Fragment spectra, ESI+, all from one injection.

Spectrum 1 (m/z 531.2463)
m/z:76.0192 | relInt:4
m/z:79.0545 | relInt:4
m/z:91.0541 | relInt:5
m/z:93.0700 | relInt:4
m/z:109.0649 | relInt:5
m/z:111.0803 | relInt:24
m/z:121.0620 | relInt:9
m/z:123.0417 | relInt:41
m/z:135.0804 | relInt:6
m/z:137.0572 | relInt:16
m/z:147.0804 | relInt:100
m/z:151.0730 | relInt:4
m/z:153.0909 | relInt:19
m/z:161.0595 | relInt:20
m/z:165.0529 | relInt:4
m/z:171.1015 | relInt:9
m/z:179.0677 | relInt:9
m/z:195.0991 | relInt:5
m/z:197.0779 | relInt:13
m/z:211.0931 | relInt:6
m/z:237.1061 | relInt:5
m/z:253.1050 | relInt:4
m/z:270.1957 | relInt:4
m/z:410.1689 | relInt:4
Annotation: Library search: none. Formula: undetermined. Low-mass fragments fit 109.0649 C7H9O+, 91.0541 C7H7+. It comes off at 494 s.

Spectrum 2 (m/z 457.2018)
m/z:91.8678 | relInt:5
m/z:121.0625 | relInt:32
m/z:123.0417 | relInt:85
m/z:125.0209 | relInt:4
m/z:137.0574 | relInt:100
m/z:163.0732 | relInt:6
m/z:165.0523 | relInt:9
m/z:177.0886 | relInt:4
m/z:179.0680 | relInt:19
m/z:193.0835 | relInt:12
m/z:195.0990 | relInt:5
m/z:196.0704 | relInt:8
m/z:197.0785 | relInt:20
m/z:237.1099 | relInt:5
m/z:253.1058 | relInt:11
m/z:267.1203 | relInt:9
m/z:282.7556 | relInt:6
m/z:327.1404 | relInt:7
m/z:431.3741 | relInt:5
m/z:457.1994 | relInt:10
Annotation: Ion formula probably C20H34NaO10+. A better scan would help confirm this. It comes off at 494 s.
Peak assignments: m/z 121.0625 C6H10NaO+; m/z 123.0417 C5H8NaO2+; m/z 137.0574 C6H10NaO2+; m/z 163.0732 C8H12NaO2+; m/z 165.0523 C7H10NaO3+; m/z 177.0886 C9H14NaO2+; m/z 179.0680 C8H12NaO3+; m/z 193.0835 C9H14NaO3+; m/z 195.0990 C9H16NaO3+; m/z 197.0785 C8H14NaO4+; m/z 237.1099 C11H18NaO4+; m/z 253.1058 C11H18NaO5+; m/z 267.1203 C12H20NaO5+; m/z 327.1404 C14H24NaO7+; m/z 457.1994 precursor

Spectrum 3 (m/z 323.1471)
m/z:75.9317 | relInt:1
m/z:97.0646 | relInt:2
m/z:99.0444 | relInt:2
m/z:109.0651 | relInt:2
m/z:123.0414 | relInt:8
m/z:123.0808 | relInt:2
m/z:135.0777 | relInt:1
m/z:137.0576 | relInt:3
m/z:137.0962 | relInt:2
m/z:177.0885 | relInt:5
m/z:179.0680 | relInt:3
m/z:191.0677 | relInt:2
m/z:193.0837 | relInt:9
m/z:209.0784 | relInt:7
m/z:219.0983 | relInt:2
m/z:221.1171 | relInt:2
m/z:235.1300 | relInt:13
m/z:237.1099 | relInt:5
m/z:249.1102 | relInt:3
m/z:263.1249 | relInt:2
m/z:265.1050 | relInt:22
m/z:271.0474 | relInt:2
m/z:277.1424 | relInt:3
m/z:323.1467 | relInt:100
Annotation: C15H24NaO6+; most likely C15H24O6 as [M+Na]+. No structure assigned. It comes off at 494 s.
Peak assignments: m/z 97.0646 C6H9O+; m/z 99.0444 C5H7O2+; m/z 109.0651 C7H9O+; m/z 123.0414 C5H8NaO2+; m/z 123.0808 C8H11O+; m/z 135.0777 C7H12NaO+; m/z 137.0576 C6H10NaO2+; m/z 137.0962 C9H13O+; m/z 177.0885 C9H14NaO2+; m/z 179.0680 C8H12NaO3+; m/z 191.0677 C9H12NaO3+; m/z 193.0837 C9H14NaO3+; m/z 209.0784 C9H14NaO4+; m/z 219.0983 C11H16NaO3+; m/z 221.1171 C13H17O3+; m/z 235.1300 C12H20NaO3+ loss of C3H4O3; m/z 237.1099 C11H18NaO4+ loss of C4H6O2; m/z 249.1102 C12H18NaO4+ loss of C3H6O2; m/z 263.1249 C13H20NaO4+ loss of C2H4O2; m/z 265.1050 C12H18NaO5+ loss of C3H6O; m/z 277.1424 C14H22NaO4+ loss of CH2O2; m/z 323.1467 precursor

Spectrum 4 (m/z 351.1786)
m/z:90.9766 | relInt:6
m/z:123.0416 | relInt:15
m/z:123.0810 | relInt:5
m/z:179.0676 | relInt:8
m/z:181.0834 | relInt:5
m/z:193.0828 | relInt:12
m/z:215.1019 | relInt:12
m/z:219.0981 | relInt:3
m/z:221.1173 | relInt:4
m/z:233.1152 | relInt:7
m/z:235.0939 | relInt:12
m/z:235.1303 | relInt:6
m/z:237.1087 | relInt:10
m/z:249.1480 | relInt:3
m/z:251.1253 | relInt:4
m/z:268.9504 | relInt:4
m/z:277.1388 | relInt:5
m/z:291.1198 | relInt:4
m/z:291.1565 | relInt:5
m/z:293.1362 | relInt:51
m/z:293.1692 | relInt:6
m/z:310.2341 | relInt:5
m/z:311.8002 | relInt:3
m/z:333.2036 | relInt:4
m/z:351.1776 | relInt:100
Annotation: C17H28NaO6+; most likely C17H28O6 as [M+Na]+. No structure assigned. It comes off at 494 s.
Peak assignments: m/z 123.0416 C5H8NaO2+; m/z 123.0810 C8H11O+; m/z 179.0676 C8H12NaO3+; m/z 181.0834 C8H14NaO3+; m/z 193.0828 C9H14NaO3+; m/z 221.1173 C13H17O3+; m/z 233.1152 C12H18NaO3+; m/z 235.0939 C11H16NaO4+; m/z 235.1303 C12H20NaO3+; m/z 237.1087 C11H18NaO4+; m/z 249.1480 C15H21O3+; m/z 251.1253 C12H20NaO4+; m/z 291.1198 C14H20NaO5+ loss of C3H8O; m/z 291.1565 C15H24NaO4+ loss of C2H4O2; m/z 293.1362 C14H22NaO5+ loss of C3H6O; m/z 351.1776 precursor

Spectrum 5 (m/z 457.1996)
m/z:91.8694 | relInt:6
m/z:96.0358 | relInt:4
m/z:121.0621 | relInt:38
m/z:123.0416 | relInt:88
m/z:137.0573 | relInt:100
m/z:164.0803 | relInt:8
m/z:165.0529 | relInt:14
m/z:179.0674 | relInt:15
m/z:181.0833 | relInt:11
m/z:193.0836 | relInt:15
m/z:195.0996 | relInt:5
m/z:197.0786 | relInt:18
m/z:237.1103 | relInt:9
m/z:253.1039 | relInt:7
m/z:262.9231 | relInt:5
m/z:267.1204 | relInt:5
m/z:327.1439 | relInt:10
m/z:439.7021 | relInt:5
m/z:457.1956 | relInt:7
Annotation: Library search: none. Formula candidates: C27H30NaO5+, score 0.09. It comes off at 495 s.

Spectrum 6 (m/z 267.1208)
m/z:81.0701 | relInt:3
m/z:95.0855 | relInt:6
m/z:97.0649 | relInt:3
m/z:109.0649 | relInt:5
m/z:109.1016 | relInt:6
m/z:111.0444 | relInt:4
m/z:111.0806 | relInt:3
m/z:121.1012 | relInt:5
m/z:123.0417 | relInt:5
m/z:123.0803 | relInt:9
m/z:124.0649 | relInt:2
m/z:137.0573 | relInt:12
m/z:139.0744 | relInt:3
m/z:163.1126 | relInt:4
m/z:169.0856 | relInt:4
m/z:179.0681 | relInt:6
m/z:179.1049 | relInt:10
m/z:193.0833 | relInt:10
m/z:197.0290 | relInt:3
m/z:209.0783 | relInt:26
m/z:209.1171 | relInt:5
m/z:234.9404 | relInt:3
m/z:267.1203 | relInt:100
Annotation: C12H20NaO5+; most likely C12H20O5 as [M+Na]+. No structure assigned. It comes off at 496 s.
Peak assignments: m/z 81.0701 C6H9+; m/z 95.0855 C7H11+; m/z 97.0649 C6H9O+; m/z 109.0649 C7H9O+; m/z 109.1016 C8H13+; m/z 111.0444 C6H7O2+; m/z 111.0806 C7H11O+; m/z 121.1012 C9H13+; m/z 123.0417 C5H8NaO2+; m/z 123.0803 C8H11O+; m/z 137.0573 C6H10NaO2+; m/z 139.0744 C8H11O2+; m/z 163.1126 C11H15O+; m/z 169.0856 C9H13O3+ loss of C3H7NaO2; m/z 179.0681 C8H12NaO3+ loss of C4H8O2; m/z 179.1049 C9H16NaO2+ loss of C3H4O3; m/z 193.0833 C9H14NaO3+ loss of C3H6O2; m/z 209.0783 C9H14NaO4+ loss of C3H6O; m/z 209.1171 C12H17O3+ loss of H3NaO2; m/z 267.1203 precursor

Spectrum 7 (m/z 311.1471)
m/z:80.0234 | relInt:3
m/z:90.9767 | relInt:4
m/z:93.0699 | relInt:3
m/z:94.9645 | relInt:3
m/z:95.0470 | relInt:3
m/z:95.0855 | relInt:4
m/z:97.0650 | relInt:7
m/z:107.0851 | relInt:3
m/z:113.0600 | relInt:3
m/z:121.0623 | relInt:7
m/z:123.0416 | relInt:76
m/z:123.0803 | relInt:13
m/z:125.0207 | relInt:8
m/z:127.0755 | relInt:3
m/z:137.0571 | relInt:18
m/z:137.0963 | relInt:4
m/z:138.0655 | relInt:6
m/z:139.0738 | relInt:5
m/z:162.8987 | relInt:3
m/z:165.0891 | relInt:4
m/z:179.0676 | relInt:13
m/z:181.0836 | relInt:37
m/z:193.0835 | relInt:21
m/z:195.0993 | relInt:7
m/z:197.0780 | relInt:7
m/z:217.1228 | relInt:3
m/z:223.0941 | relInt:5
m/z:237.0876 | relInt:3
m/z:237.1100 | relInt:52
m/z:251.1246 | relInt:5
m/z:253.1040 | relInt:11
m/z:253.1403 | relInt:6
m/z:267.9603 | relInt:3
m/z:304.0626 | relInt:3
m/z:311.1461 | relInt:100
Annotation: C14H24NaO6+; most likely C14H24O6 as [M+Na]+. No structure assigned. It comes off at 496 s.
Peak assignments: m/z 93.0699 C7H9+; m/z 95.0855 C7H11+; m/z 97.0650 C6H9O+; m/z 107.0851 C8H11+; m/z 113.0600 C6H9O2+; m/z 121.0623 C6H10NaO+; m/z 123.0416 C5H8NaO2+; m/z 123.0803 C8H11O+; m/z 125.0207 C4H6NaO3+; m/z 137.0571 C6H10NaO2+; m/z 137.0963 C9H13O+; m/z 139.0738 C6H12NaO2+; m/z 165.0891 C8H14NaO2+; m/z 179.0676 C8H12NaO3+; m/z 181.0836 C8H14NaO3+; m/z 193.0835 C9H14NaO3+; m/z 195.0993 C9H16NaO3+; m/z 197.0780 C8H14NaO4+; m/z 223.0941 C10H16NaO4+ loss of C4H8O2; m/z 237.1100 C11H18NaO4+ loss of C3H6O2; m/z 251.1246 C12H20NaO4+ loss of C2H4O2; m/z 253.1040 C11H18NaO5+ loss of C3H6O; m/z 253.1403 C12H22NaO4+ loss of C2H2O2; m/z 311.1461 precursor

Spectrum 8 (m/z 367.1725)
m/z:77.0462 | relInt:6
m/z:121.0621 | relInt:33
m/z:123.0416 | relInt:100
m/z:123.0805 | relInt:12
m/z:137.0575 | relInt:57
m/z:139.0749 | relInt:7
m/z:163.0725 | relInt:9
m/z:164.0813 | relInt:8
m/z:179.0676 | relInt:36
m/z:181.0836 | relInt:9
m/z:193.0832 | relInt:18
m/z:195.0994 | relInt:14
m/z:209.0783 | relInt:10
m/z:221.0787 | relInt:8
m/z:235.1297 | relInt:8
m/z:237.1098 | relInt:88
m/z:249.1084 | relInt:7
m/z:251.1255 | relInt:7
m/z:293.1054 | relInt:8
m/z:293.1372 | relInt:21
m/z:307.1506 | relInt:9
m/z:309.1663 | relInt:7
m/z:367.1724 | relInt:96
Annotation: C17H28NaO7+; most likely C17H28O7 as [M+Na]+. No structure assigned. It comes off at 498 s.
Peak assignments: m/z 121.0621 C6H10NaO+; m/z 123.0416 C5H8NaO2+; m/z 123.0805 C8H11O+; m/z 137.0575 C6H10NaO2+; m/z 139.0749 C8H11O2+; m/z 163.0725 C8H12NaO2+; m/z 179.0676 C8H12NaO3+; m/z 181.0836 C8H14NaO3+; m/z 193.0832 C9H14NaO3+; m/z 195.0994 C9H16NaO3+; m/z 209.0783 C9H14NaO4+; m/z 221.0787 C10H14NaO4+; m/z 235.1297 C12H20NaO3+; m/z 237.1098 C11H18NaO4+; m/z 251.1255 C12H20NaO4+; m/z 307.1506 C15H24NaO5+ loss of C2H4O2; m/z 309.1663 C15H26NaO5+ loss of C2H2O2; m/z 367.1724 precursor

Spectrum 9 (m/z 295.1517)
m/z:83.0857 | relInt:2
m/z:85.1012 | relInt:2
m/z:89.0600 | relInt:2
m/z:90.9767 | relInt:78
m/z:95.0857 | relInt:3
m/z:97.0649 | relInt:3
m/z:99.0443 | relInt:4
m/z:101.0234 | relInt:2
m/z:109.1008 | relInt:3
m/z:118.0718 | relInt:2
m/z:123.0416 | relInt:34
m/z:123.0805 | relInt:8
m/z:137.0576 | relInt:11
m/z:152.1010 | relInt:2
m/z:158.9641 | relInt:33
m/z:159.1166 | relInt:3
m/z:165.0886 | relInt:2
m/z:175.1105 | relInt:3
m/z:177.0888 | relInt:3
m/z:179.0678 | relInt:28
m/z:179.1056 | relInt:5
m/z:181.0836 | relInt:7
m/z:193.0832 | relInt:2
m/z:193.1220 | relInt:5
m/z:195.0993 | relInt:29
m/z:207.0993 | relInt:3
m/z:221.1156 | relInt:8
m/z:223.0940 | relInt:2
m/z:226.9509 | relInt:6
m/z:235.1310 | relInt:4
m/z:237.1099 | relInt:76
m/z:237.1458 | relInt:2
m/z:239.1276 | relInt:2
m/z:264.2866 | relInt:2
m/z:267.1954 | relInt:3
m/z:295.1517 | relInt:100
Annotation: Ion formula probably C14H24NaO5+. It comes off at 498 s.
Peak assignments: m/z 99.0443 C5H7O2+; m/z 123.0416 C5H8NaO2+; m/z 123.0805 C8H11O+; m/z 137.0576 C6H10NaO2+; m/z 179.0678 C8H12NaO3+; m/z 181.0836 C8H14NaO3+; m/z 193.1220 C12H17O2+; m/z 195.0993 C9H16NaO3+; m/z 207.0993 C10H16NaO3+ loss of C4H8O2; m/z 221.1156 C11H18NaO3+ loss of C3H6O2; m/z 235.1310 C12H20NaO3+ loss of C2H4O2; m/z 237.1099 C11H18NaO4+ loss of C3H6O; m/z 295.1517 precursor

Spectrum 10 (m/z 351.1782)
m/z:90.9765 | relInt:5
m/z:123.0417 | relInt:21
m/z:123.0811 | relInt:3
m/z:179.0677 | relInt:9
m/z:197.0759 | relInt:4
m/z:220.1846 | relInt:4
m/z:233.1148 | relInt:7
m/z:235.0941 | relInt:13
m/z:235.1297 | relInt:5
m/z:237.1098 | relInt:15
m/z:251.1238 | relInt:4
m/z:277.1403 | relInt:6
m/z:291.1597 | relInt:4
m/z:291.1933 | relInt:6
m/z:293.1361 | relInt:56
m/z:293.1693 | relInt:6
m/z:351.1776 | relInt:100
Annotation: C17H28NaO6+; most likely C17H28O6 as [M+Na]+. No structure assigned. It comes off at 500 s.
Peak assignments: m/z 123.0417 C5H8NaO2+; m/z 123.0811 C8H11O+; m/z 179.0677 C8H12NaO3+; m/z 233.1148 C12H18NaO3+; m/z 235.0941 C11H16NaO4+; m/z 235.1297 C12H20NaO3+; m/z 237.1098 C11H18NaO4+; m/z 277.1403 C14H22NaO4+ loss of C3H6O2; m/z 291.1597 C17H23O4+ loss of H5NaO2; m/z 293.1361 C14H22NaO5+ loss of C3H6O; m/z 351.1776 precursor

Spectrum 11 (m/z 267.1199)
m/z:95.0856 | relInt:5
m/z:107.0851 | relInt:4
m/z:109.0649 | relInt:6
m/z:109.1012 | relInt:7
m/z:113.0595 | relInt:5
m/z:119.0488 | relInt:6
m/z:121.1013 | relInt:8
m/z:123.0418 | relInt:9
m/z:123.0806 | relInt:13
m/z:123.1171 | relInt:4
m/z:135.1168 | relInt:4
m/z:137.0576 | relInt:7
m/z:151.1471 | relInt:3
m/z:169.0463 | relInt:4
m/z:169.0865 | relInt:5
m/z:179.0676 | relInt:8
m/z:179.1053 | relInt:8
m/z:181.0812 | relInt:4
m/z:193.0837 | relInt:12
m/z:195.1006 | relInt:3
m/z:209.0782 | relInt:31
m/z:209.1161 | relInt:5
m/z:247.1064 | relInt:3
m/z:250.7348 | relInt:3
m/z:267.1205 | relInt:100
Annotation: C12H20NaO5+; most likely C12H20O5 as [M+Na]+. No structure assigned. It comes off at 501 s.
Peak assignments: m/z 95.0856 C7H11+; m/z 107.0851 C8H11+; m/z 109.0649 C7H9O+; m/z 109.1012 C8H13+; m/z 113.0595 C6H9O2+; m/z 119.0488 C8H7O+; m/z 121.1013 C9H13+; m/z 123.0418 C5H8NaO2+; m/z 123.0806 C8H11O+; m/z 123.1171 C9H15+; m/z 135.1168 C10H15+; m/z 137.0576 C6H10NaO2+; m/z 169.0463 C6H10NaO4+ loss of C6H10O; m/z 169.0865 C9H13O3+ loss of C3H7NaO2; m/z 179.0676 C8H12NaO3+ loss of C4H8O2; m/z 179.1053 C9H16NaO2+ loss of C3H4O3; m/z 193.0837 C9H14NaO3+ loss of C3H6O2; m/z 195.1006 C11H15O3+ loss of CH5NaO2; m/z 209.0782 C9H14NaO4+ loss of C3H6O; m/z 267.1205 precursor

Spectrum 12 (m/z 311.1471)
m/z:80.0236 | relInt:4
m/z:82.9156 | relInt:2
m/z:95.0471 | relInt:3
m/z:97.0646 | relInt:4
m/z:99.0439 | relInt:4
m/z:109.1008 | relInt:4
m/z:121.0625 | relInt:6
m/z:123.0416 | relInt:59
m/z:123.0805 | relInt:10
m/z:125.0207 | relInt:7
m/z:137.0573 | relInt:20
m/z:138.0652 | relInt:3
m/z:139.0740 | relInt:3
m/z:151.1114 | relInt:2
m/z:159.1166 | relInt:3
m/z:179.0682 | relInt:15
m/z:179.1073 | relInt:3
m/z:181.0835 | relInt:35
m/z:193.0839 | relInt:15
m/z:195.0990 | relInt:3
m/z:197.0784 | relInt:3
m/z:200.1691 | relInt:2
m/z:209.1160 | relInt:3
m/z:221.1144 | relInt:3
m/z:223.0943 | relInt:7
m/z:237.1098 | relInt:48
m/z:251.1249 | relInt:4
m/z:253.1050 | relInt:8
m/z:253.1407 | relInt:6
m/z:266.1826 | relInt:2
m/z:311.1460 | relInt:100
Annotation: C14H24NaO6+; most likely C14H24O6 as [M+Na]+. No structure assigned. It comes off at 501 s.
Peak assignments: m/z 95.0471 C4H8NaO+; m/z 97.0646 C6H9O+; m/z 99.0439 C5H7O2+; m/z 109.1008 C8H13+; m/z 121.0625 C6H10NaO+; m/z 123.0416 C5H8NaO2+; m/z 123.0805 C8H11O+; m/z 125.0207 C4H6NaO3+; m/z 137.0573 C6H10NaO2+; m/z 159.1166 C12H15+; m/z 179.0682 C8H12NaO3+; m/z 179.1073 C11H15O2+; m/z 181.0835 C8H14NaO3+; m/z 193.0839 C9H14NaO3+; m/z 195.0990 C9H16NaO3+; m/z 197.0784 C8H14NaO4+; m/z 221.1144 C11H18NaO3+ loss of C3H6O3; m/z 223.0943 C10H16NaO4+ loss of C4H8O2; m/z 237.1098 C11H18NaO4+ loss of C3H6O2; m/z 251.1249 C12H20NaO4+ loss of C2H4O2; m/z 253.1050 C11H18NaO5+ loss of C3H6O; m/z 253.1407 C12H22NaO4+ loss of C2H2O2; m/z 311.1460 precursor

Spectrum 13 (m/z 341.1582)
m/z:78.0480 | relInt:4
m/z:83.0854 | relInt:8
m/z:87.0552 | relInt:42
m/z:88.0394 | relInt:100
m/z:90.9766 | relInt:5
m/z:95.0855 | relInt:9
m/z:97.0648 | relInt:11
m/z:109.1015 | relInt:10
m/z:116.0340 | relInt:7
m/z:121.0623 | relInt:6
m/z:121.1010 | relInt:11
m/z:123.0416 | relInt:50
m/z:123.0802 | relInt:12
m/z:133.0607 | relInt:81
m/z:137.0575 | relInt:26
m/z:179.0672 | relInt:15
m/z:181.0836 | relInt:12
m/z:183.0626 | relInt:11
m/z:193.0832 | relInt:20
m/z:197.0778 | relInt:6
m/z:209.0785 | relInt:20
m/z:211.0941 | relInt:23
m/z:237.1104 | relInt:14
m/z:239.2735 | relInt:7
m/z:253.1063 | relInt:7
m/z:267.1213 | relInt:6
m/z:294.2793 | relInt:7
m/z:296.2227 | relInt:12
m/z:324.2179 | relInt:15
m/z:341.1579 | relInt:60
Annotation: Ion formula probably C15H26NaO7+. A better scan would help confirm this. It comes off at 503 s.

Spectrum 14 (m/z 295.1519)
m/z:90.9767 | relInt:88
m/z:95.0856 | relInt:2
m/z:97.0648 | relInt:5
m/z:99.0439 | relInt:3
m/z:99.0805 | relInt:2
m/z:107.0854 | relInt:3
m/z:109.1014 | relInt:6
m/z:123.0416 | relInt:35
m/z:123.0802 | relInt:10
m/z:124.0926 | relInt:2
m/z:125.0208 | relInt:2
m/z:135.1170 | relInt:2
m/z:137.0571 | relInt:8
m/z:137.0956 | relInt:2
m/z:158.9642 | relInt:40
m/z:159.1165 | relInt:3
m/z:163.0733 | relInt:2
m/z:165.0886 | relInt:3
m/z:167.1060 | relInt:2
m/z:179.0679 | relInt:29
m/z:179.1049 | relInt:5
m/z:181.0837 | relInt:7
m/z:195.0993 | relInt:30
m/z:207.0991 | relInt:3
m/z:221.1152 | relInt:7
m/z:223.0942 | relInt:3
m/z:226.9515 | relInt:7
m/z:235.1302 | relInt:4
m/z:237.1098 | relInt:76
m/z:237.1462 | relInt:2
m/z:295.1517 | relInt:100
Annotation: Ion formula probably C14H24NaO5+. It comes off at 504 s.
Peak assignments: m/z 97.0648 C6H9O+; m/z 109.1014 C8H13+; m/z 123.0416 C5H8NaO2+; m/z 123.0802 C8H11O+; m/z 137.0571 C6H10NaO2+; m/z 179.0679 C8H12NaO3+; m/z 179.1049 C9H16NaO2+; m/z 181.0837 C8H14NaO3+; m/z 195.0993 C9H16NaO3+; m/z 221.1152 C11H18NaO3+ loss of C3H6O2; m/z 235.1302 C12H20NaO3+ loss of C2H4O2; m/z 237.1098 C11H18NaO4+ loss of C3H6O; m/z 295.1517 precursor

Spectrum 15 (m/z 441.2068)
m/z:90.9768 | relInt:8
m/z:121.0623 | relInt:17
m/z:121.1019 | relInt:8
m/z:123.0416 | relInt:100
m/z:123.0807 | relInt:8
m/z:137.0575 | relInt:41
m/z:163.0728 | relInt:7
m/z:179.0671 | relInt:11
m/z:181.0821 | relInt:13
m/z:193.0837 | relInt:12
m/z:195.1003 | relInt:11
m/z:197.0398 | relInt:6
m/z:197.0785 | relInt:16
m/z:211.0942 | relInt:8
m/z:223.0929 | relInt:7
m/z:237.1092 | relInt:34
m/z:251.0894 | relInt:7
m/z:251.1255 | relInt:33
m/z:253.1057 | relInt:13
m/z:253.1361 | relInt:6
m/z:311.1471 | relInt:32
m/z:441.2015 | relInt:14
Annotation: Probably not a sample metabolite as such: magnesium adduct ion, MgC17H34N2O8Na+. It comes off at 504 s.

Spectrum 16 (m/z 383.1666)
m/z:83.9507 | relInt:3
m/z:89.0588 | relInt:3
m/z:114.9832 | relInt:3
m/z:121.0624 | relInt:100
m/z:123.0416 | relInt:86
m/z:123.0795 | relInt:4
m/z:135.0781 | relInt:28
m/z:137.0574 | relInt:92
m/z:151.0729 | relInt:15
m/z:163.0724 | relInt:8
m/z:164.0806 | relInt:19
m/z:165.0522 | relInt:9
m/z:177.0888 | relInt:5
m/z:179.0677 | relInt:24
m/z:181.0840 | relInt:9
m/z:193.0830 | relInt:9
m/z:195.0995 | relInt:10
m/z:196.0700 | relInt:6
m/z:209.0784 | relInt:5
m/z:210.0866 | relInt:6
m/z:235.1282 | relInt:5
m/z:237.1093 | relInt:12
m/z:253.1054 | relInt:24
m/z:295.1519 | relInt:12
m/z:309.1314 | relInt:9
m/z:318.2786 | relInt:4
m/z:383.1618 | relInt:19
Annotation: C17H28NaO8+; most likely C17H28O8 as [M+Na]+. No structure assigned. It comes off at 504 s.
Peak assignments: m/z 121.0624 C6H10NaO+; m/z 123.0416 C5H8NaO2+; m/z 135.0781 C7H12NaO+; m/z 137.0574 C6H10NaO2+; m/z 151.0729 C7H12NaO2+; m/z 163.0724 C8H12NaO2+; m/z 165.0522 C7H10NaO3+; m/z 177.0888 C9H14NaO2+; m/z 179.0677 C8H12NaO3+; m/z 181.0840 C8H14NaO3+; m/z 193.0830 C9H14NaO3+; m/z 195.0995 C9H16NaO3+; m/z 209.0784 C9H14NaO4+; m/z 237.1093 C11H18NaO4+; m/z 253.1054 C11H18NaO5+; m/z 295.1519 C14H24NaO5+ loss of C3H4O3; m/z 309.1314 C14H22NaO6+ loss of C3H6O2

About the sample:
Sample origin: Escherichia coli
MS platform: Q Exactive
Preparation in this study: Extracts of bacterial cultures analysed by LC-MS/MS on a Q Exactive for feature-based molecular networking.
Strain: Nissle
Data set: LC-MS viewer Example Data E. coli Nissel
